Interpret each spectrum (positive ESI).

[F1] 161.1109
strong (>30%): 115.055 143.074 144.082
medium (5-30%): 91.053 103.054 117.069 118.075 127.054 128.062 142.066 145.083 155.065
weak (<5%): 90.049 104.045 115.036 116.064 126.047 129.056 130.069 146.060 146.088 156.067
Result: Best ion formula, uncertain: C7H17N2S+. This ion alone may not settle the call. Some main peaks are unassigned, so the spectrum may be mixed. Retention time: 0.7 min.

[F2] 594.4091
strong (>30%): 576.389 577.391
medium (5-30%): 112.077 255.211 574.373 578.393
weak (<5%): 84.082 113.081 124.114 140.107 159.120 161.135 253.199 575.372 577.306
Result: Best ion formula, uncertain: C33H56NO8+. Likely class: Steroids and steroid derivatives. Estimated probability 0.77. Retention time: 1.7 min.
Annotated peaks: 112.077 = C6H10NO+ | 255.211 = C19H27+ | 576.389 = C33H54NO7+ (H2O lost)

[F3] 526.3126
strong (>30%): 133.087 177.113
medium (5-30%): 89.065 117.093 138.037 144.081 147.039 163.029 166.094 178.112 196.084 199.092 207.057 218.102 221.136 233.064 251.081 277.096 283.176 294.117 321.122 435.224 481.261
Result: Ion C29H45NNaO6+, likely [M+Na]+ of C29H45NO6; structure open. Likely class: Steroids and steroid derivatives. This ion alone may not settle the call. Estimated probability 0.82. Retention time: 3.2 min.
Annotated peaks: 144.081 = C10H10N+ | 199.092 = C8H16NaO4+ | 481.261 = C27H38NaO6+ (C2H7N lost)

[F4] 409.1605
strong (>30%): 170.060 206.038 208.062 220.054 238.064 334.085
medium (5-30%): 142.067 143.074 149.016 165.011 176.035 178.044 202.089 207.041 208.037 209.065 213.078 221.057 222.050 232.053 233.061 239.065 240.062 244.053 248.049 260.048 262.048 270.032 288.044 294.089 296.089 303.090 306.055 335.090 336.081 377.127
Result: Likely metal adduct ion. Estimated probability 0.68. Retention time: 3.7 min.

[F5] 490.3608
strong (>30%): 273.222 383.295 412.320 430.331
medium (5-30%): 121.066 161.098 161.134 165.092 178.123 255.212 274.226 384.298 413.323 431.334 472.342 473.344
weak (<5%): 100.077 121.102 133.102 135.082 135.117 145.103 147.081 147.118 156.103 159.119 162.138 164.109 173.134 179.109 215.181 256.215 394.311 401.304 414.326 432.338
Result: Best ion formula, uncertain: C30H49O5+. The selected precursor is its M+1 isotope peak. Retention time: 3.8 min.

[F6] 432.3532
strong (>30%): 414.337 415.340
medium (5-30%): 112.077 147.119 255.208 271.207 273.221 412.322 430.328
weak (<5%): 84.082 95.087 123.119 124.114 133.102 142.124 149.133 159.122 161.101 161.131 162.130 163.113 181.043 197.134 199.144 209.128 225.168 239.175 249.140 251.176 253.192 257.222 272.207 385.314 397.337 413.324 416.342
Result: [M+H]+ of C27H45NO3; a weak lead is CC1CNC2C(C)C3C(CC4C5CCC6CC(O)CCC6(C)C5CCC43C)OC2(O)C1 or something close to it. Likely class: Steroids and steroid derivatives. Estimated probability 0.51. Retention time: 4.0 min.
Annotated peaks: 112.077 = C6H10NO+ | 124.114 = C8H14N+ | 161.131 = C12H17+ | 255.208 = C19H27+ | 271.207 = C19H27O+ | 273.221 = C19H29O+ | 414.337 = C27H44NO2+ (H2O lost)
Chance of each structure for C27H45NO3 [M+H]+: 0.23 CC1CNC2C(C)C3C(CC4C5CCC6CC(O)CCC6(C)C5CCC43C)OC2(O)C1 | 0.06 CC1CNC2(CC1O)OC1CC3C4CCC5CC(O)CCC5(C)C4CCC3(C)C1C2C | 0.03 Peimine, CC1CCC2N(C1)CC1C3CC4C(CC(O)C5CC(O)CCC54C)C3CCC1C2(C)O | 0.68 none of these

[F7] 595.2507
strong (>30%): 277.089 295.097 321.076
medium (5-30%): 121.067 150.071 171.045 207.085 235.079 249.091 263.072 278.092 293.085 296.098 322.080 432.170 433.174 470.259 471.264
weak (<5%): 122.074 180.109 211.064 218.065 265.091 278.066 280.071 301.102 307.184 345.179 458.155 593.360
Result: Tentatively COc1cc(C2Oc3ccc(C=CC(=O)NCCc4ccc(O)cc4)cc3C2C(=O)NCCc2ccc(O)cc2)ccc1O (C35H34N2O7, [M+H]+). This scan alone may not settle the call. Estimated probability 0.52. Retention time: 4.1 min.
Annotated peaks: 171.045 = C11H7O2+ | 207.085 = C8H15O6+ | 235.079 = C9H15O7+ | 249.091 = C17H13O2+ | 263.072 = C17H11O3+ | 295.097 = C18H15O4+ | 321.076 = C19H13O5+ | 458.155 = C27H24NO6+
Chance of each structure for C35H34N2O7 [M+H]+: 0.52 COc1cc(C2Oc3ccc(C=CC(=O)NCCc4ccc(O)cc4)cc3C2C(=O)NCCc2ccc(O)cc2)ccc1O | 0.03 COc1cc(C=CC(=O)NCCc2ccc(O)cc2)cc2c1OC(c1ccc(O)cc1)C2C(=O)NCCc1ccc(O)cc1 (in silico) | 0.45 none of these

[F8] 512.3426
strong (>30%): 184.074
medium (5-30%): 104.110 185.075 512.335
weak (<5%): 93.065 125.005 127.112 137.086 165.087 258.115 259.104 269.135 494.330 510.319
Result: Tentatively the lipid LPC 16:0;O (C24H50NO8P, [M+H]+). Estimated probability 0.97. Retention time: 4.4 min.

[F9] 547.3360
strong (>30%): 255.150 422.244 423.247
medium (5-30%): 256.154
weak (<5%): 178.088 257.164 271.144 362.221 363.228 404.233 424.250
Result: Ion C32H43N4O4+, likely [M+H]+ of C32H42N4O4; structure open. Likely class: Tetrapyrroles and derivatives. Estimated probability 0.80. Retention time: 4.6 min.
Annotated peaks: 255.150 = C16H19N2O+

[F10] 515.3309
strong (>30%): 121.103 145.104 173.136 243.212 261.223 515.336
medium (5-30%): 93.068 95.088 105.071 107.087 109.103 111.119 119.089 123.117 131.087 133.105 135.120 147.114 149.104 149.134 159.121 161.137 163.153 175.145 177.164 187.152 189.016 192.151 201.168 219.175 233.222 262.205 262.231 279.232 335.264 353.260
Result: Best ion formula, uncertain: C29H48NaO6+. This scan alone may not settle the call. Estimated probability 0.76. Retention time: 5.7 min.
Annotated peaks: 105.071 = C8H9+ | 107.087 = C8H11+ | 121.103 = C9H13+ | 123.117 = C9H15+ | 131.087 = C10H11+ | 149.134 = C11H17+ | 177.164 = C13H21+ | 219.175 = C15H23O+ | 243.212 = C18H27+ | 261.223 = C18H29O+ | 515.336 = precursor

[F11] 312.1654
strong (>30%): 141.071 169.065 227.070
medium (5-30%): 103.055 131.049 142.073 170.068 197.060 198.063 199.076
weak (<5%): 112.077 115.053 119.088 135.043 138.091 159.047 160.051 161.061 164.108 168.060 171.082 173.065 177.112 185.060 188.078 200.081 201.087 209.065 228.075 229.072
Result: Best ion formula, uncertain: C16H26NO3S+. Estimated probability 0.63. Retention time: 6.1 min.
Annotated peaks: 103.055 = C8H7+ | 112.077 = C6H10NO+ | 131.049 = C9H7O+ | 141.071 = C11H9+ | 169.065 = C12H9O+

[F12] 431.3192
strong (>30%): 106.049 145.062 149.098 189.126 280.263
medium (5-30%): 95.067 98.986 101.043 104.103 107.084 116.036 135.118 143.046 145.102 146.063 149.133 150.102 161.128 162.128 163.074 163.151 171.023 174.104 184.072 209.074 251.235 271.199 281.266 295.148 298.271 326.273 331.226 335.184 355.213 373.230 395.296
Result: Best ion formula, uncertain: C27H43O4+. This scan alone may not settle the call. Some main peaks are unassigned, so the spectrum may be mixed. Retention time: 7.2 min.

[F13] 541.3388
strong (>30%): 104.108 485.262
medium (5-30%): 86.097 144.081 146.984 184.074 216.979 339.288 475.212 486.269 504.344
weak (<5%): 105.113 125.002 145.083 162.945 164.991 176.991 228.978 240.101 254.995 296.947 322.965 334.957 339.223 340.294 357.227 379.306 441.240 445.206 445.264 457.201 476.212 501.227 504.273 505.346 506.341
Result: Best ion formula, uncertain: C30H45N4O5+. This spectrum alone may not be enough to confirm it. Some main peaks are unassigned, so the spectrum may be mixed. Retention time: 7.5 min.

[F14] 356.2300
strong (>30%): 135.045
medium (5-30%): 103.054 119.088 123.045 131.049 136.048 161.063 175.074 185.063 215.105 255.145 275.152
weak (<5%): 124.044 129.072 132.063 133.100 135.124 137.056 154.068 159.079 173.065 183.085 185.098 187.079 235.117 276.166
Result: Best ion formula, uncertain: C19H34NO3S+. Estimated probability 0.65. Retention time: 8.0 min.
Annotated peaks: 103.054 = C8H7+ | 119.088 = C6H15S+ | 123.045 = C7H7O2+ | 131.049 = C9H7O+ | 135.045 = C8H7O2+ | 161.063 = C7H13O2S+ | 175.074 = C11H11O2+ | 185.063 = C9H13O2S+ | 187.079 = C9H15O2S+

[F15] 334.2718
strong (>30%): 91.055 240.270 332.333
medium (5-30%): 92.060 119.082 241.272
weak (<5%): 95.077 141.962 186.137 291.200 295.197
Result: Best ion formula, uncertain: C21H36NO2+. Retention time: 8.8 min.

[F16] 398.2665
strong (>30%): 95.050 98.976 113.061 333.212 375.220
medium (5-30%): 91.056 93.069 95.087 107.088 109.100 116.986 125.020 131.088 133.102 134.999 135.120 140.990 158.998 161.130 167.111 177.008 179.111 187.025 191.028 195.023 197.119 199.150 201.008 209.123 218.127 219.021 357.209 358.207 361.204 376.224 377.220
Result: Best ion formula, uncertain: C23H37NNaO3+. This ion alone may not settle the call. Some main peaks are unassigned, so the spectrum may be mixed. Retention time: 10.4 min.

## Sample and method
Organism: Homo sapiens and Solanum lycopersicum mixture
MS platform: maXis
Serum percent: 20
Extract: 70/30 methanol/water, SPE Oasis HLB
Material: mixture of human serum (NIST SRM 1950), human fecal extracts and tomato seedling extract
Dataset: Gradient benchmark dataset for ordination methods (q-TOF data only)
